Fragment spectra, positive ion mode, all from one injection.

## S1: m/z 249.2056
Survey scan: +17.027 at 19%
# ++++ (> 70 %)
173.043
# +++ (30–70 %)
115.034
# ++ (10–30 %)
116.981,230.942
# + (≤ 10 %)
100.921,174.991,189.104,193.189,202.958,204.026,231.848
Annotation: Composition C13H29O4+; not identified further. This scan alone may not settle the call. Some main peaks are unassigned, so the spectrum may be mixed. RT 1205 s. CE 35.

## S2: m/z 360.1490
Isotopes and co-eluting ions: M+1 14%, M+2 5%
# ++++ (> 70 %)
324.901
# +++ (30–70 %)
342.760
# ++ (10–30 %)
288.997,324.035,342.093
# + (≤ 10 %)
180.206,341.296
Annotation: Ion formula probably C12H26NO11+. This scan alone may not settle the call. Some main peaks are unassigned, so the spectrum may be mixed. RT 1208 s. CE 35.

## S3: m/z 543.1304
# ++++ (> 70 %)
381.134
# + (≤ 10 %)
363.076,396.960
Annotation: Candidate ion formulas, none certain: C18H27N2O17+, score 0.15. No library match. RT 1217 s. CE 35.

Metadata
Listed for the study as a whole: Petroselinum crispum, blank sample
Instrument: LTQ-FT (Thermo Fisher Scientific)
Run details: cultivar: Paramount; tissue: shoot; organism: Petroselinum crispum; treatment: greenhouse grown, 34S labeled
Title: LC-MS analysis of parsley
